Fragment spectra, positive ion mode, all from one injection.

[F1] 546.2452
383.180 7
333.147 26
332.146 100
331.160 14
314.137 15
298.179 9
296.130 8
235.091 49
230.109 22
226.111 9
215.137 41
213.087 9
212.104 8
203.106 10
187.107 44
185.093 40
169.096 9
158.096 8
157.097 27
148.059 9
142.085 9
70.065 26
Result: Ion C22H36N5O11+, likely [M+H]+ of C22H35N5O11; structure open. Likely class: Polypeptides. A better scan would help confirm this. RT 111 s.
Peak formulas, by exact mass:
70.065: C4H8N+
142.085: C7H12NO2+
157.097: C7H13N2O2+
158.096: C11H12N+
185.093: C8H13N2O3+
187.107: C8H15N2O3+
203.106: C13H15O2+
212.104: C9H14N3O3+
213.087: C9H13N2O4+
226.111: C12H12N5+
235.091: C8H15N2O6+
296.130: C18H18NO3+
314.137: C13H20N3O6+
Candidates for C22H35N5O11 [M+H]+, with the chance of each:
CC(C)C(NC(=O)C(N)CC(=O)O)C(=O)N1CCCC1C(=O)NC(CO)C(=O)NC(CCC(=O)O)C(=O)O (in silico) (0.19)
not listed (0.81)

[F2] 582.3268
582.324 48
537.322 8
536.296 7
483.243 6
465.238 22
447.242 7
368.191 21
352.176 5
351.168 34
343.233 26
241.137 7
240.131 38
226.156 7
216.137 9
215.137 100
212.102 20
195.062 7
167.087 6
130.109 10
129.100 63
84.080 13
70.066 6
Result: Ion C26H44N7O8+, likely [M+H]+ of C26H43N7O8; structure open. Likely class: Polypeptides. RT 111 s.
Peak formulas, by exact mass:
70.066: C4H8N+
84.080: C5H10N+
212.102: C9H14N3O3+
226.156: C11H20N3O2+
240.131: C6H18N5O5+
351.168: C16H23N4O5+
465.238: C22H33N4O7+ (C4H11N3O lost)
483.243: C22H35N4O8+ (C4H9N3 lost)
582.324: C26H44N7O8+ precursor
Candidates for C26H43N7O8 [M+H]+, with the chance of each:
CC(C)C(NC(=O)C1CCCN1C(=O)C(CCCCN)NC(=O)C(CCC(N)=O)NC(=O)C1CCC(=O)N1)C(=O)O (in silico) (0.17)
not listed (0.83)

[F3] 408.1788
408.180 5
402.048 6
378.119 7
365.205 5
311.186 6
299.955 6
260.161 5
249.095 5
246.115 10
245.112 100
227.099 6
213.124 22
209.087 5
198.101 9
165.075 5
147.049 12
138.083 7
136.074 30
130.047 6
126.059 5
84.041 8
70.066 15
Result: Best ion formula, uncertain: C19H26N3O7+. RT 113 s.
Peak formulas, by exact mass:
70.066: C4H8N+
165.075: C6H13O5+
198.101: C12H12N3+
213.124: C10H17N2O3+ (C9H9NO4 lost)
245.112: C10H17N2O5+ (C9H9NO2 lost)
249.095: C10H17O7+ (C9H9N3 lost)
260.161: C11H22N3O4+ (C8H4O3 lost)
408.180: C19H26N3O7+ precursor
Candidates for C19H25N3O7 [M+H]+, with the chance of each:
Tyr-Pro-Glu, NC(Cc1ccc(O)cc1)C(=O)N1CCCC1C(=O)NC(CCC(=O)O)C(=O)O (0.31)
Tyr-Glu-Pro, NC(Cc1ccc(O)cc1)C(=O)NC(CCC(=O)O)C(=O)N1CCCC1C(=O)O (0.04)
not listed (0.65)

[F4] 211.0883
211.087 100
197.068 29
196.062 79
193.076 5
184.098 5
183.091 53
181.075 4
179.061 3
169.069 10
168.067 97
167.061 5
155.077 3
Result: [M+H]+ of C13H10N2O, probably Pyocyanin, C[n+]1c2ccccc2nc2c([O-])cccc21. Likely class: Diazanaphthalenes. RT 114 s.
Peak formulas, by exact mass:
167.061: C11H7N2+ (C2H4O lost)
181.075: C12H9N2+ (CH2O lost)
183.091: C12H11N2+ (CO lost)
193.076: C13H9N2+ (H2O lost)
211.087: C13H11N2O+ precursor
Candidates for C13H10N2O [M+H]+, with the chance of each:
Pyocyanin, C[n+]1c2ccccc2nc2c([O-])cccc21 (0.89)
not listed (0.11)

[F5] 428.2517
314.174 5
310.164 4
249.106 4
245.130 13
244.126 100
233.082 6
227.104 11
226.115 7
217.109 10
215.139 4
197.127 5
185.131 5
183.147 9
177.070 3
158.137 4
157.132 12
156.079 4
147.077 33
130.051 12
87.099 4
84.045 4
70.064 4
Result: Ion C19H34N5O6+, likely [M+H]+ of C19H33N5O6; structure open. A better scan would help confirm this. RT 114 s.
Peak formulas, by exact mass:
84.045: C4H6NO+
130.051: C5H8NO3+
147.077: C5H11N2O3+
185.131: C14H17+
197.127: C10H17N2O2+
215.139: C10H19N2O3+
226.115: C5H16N5O5+
227.104: C10H15N2O4+
Candidates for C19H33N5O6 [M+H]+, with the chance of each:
CCC(C)C(NC(=O)C(C)N)C(=O)N1CCCC1C(=O)NC(CCC(N)=O)C(=O)O (in silico) (0.11)
CC(C)CC(NC(=O)C(C)N)C(=O)N1CCCC1C(=O)NC(CCC(N)=O)C(=O)O (in silico) (0.07)
not listed (0.82)

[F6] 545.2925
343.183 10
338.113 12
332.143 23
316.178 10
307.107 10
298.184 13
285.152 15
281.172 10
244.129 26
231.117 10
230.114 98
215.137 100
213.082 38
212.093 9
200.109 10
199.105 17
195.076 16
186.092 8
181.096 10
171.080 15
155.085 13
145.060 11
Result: Ion C23H41N6O9+, likely [M+H]+ of C23H40N6O9; structure open. Likely class: Carboxylic acids and derivatives. A better scan would help confirm this. RT 116 s.
Peak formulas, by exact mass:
145.060: C5H9N2O3+
155.085: C12H11+
171.080: C12H11O+
181.096: C9H13N2O2+
186.092: C12H12NO+
195.076: C9H11N2O3+
199.105: C4H15N4O5+
200.109: C13H14NO+
213.082: C4H13N4O6+
230.114: C9H16N3O4+
244.129: C10H18N3O4+
316.178: C15H26NO6+
Candidates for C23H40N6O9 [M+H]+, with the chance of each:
CC(C)C(NC(=O)C1CCCN1C(=O)C(NC(=O)C(CCC(N)=O)NC(=O)C(N)C(C)O)C(C)O)C(=O)O (in silico) (0.19)
not listed (0.81)

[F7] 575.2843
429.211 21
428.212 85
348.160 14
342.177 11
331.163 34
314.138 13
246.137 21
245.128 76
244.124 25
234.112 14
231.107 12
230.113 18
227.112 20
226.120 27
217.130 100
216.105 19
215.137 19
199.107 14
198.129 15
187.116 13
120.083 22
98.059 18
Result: Likely NC(=O)CCC(NC(=O)C1CCCN1C(=O)C1CCCN1C(=O)C(N)Cc1ccccc1)C(=O)NC(CO)C(=O)O or a close isomer (C27H38N6O8, [M+H]+). Likely class: Polypeptides. RT 117 s.
Peak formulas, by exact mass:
98.059: C5H8NO+
120.083: C8H10N+
198.129: C14H16N+
199.107: C9H15N2O3+
217.130: C8H17N4O3+
230.113: C9H16N3O4+
234.112: C13H16NO3+
244.124: C5H18N5O6+
245.128: C14H17N2O2+
246.137: C12H16N5O+
342.177: C14H24N5O5+
348.160: C22H22NO3+
Candidates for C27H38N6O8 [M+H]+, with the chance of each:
NC(=O)CCC(NC(=O)C1CCCN1C(=O)C1CCCN1C(=O)C(N)Cc1ccccc1)C(=O)NC(CO)C(=O)O (0.70)
not listed (0.30)

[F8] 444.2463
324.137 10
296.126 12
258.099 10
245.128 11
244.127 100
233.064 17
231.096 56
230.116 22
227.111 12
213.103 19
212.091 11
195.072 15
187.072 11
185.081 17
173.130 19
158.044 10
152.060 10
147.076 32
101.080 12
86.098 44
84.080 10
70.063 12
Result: Ion C19H34N5O7+, likely [M+H]+ of C19H33N5O7; structure open. A better scan would help confirm this. RT 117 s.
Peak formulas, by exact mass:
84.080: C5H10N+
86.098: C5H12N+
147.076: C5H11N2O3+
158.044: C6H8NO4+
173.130: C8H17N2O2+
187.072: C7H11N2O4+
195.072: C4H11N4O5+
213.103: C13H13N2O+
227.111: C8H19O7+
230.116: C14H16NO2+
233.064: C9H13O7+
258.099: C11H16NO6+ (C8H18N4O lost)
Candidates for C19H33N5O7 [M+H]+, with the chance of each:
CC(C)C(NC(=O)C(N)C(C)O)C(=O)N1CCCC1C(=O)NC(CCC(N)=O)C(=O)O (in silico) (0.07)
CCC(C)C(NC(=O)C(N)CO)C(=O)N1CCCC1C(=O)NC(CCC(N)=O)C(=O)O (in silico) (0.05)
not listed (0.88)

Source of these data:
Organism or sample type: Pseudomonas aeruginosa
Mass spectrometer: microTOF LC
Run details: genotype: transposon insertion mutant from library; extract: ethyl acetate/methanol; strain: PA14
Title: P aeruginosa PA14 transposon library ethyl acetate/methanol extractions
Tags: proteomics
